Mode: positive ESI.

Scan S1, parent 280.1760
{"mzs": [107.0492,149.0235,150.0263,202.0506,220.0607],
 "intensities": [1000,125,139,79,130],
 "ion": ["C7H7O+","","","",""]}
Interpretation: Ion formula probably C12H26NO6+. This ion alone may not settle the call. Retention time: 227 s.

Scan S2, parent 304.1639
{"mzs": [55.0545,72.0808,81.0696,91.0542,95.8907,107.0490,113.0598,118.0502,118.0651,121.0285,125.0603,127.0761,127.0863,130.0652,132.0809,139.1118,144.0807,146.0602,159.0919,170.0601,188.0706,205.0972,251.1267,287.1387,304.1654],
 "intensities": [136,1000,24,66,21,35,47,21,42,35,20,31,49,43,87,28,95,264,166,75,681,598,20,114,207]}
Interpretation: Ranked ion formulas (unconfirmed): C14H23N3NaO3+ (93% of fragment height). By mass alone: 159.0919 C10H11N2+, 144.0807 C10H10N+, 132.0809 C9H10N+, 91.0542 C7H7+, 72.0808 C4H10N+, 55.0545 C4H7+. Retention time: 227 s.

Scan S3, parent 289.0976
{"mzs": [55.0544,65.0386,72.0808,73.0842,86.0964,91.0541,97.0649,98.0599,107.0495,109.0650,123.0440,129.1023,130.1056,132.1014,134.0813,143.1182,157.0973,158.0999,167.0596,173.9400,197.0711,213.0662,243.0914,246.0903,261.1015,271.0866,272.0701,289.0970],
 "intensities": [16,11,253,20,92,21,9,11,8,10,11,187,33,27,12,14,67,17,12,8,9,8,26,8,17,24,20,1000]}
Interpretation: Ion formula probably C18H13N2O2+. Retention time: 228 s.

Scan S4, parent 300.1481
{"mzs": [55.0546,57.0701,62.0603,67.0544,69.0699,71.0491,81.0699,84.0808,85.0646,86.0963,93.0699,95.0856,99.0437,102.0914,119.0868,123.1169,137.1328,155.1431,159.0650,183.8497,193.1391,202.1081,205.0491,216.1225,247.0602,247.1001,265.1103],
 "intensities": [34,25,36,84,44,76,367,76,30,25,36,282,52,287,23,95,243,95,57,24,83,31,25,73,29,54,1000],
 "ion": ["","","","C5H7+","C5H9+","C4H7O+","C6H9+","","","","","C7H11+","C5H7O2+","","","C9H15+","C10H17+","C10H19O+","C7H11O4+","","","","","C10H18NO4+","","C11H19O4S+","C11H21O5S+"]}
Interpretation: Ion formula probably C11H26NO6S+. This scan alone may not settle the call. Retention time: 229 s.

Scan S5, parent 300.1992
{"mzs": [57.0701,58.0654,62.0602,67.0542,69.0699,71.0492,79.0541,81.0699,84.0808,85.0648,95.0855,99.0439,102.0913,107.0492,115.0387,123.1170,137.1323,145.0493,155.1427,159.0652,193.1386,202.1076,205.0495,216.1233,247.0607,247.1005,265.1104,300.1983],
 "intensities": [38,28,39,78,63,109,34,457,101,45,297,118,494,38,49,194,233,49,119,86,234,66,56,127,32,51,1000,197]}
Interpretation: By mass alone: 155.1427 C10H19O+, 137.1323 C10H17+, 123.1170 C9H15+, 102.0913 C5H12NO+, 99.0439 C5H7O2+, 95.0855 C7H11+, 84.0808 C5H10N+, 81.0699 C6H9+, 71.0492 C4H7O+, 69.0699 C5H9+, 67.0542 C5H7+. Retention time: 230 s.

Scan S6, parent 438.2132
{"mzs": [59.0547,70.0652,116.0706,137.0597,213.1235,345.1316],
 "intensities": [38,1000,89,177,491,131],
 "ion": ["","C4H8N+","C5H10NO2+","C8H9O2+","C10H17N2O3+",""]}
Interpretation: Ion formula probably C21H29N5NaO4+. This ion alone may not settle the call. Retention time: 233 s.

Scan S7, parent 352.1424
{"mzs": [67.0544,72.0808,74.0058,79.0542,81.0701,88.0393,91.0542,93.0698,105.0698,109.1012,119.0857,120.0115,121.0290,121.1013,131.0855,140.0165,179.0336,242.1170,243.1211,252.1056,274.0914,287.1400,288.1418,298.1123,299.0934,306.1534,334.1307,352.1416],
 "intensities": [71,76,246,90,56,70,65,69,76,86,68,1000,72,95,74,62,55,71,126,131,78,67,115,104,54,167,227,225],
 "ion": ["C5H7+","C4H10N+","C2H4NS+","C6H7+","C6H9+","C3H6NO2+","C7H7+","C7H9+","C8H9+","C8H13+","C9H11+","C3H6NO2S+","C7H5O2+","C9H13+","C10H11+","C6H6NOS+","C9H7O4+","","","C13H18NO2S+","C11H16NO7+","","","","","","","C14H26NO7S+ precursor"]}
Interpretation: C14H26NO7S+; most likely C14H25NO7S as [M+H]+. No structure assigned. Likely class: Carboxylic acids and derivatives. Retention time: 233 s.
Possible structures for C14H25NO7S [M+H]+ (probability): NC(CSC(CCCCCCCC(=O)O)C(O)C(=O)O)C(=O)O (in silico), p=0.08; NC(CSC(C(=O)O)C(O)CCCCCCCC(=O)O)C(=O)O (in silico), p=0.03; other, p=0.89

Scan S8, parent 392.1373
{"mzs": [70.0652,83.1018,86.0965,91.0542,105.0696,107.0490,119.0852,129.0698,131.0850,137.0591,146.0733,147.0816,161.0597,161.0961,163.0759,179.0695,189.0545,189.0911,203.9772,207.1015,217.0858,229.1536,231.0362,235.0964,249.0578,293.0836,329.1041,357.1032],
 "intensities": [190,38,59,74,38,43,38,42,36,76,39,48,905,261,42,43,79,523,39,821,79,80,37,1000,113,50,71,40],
 "ion": ["","","","C7H7+","","C7H7O+","","C10H9+","","C8H9O2+","","","C10H9O2+","C11H13O+","C10H11O2+","C10H11O3+","C11H9O3+","C12H13O2+","","C12H15O3+","C13H13O3+","","","C13H15O4+","C13H13O3S+","C15H17O4S+","",""]}
Interpretation: Ion formula probably C16H26NO8S+. Retention time: 234 s.

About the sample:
Source: Mus musculus
Acquired on: Q Exactive
Study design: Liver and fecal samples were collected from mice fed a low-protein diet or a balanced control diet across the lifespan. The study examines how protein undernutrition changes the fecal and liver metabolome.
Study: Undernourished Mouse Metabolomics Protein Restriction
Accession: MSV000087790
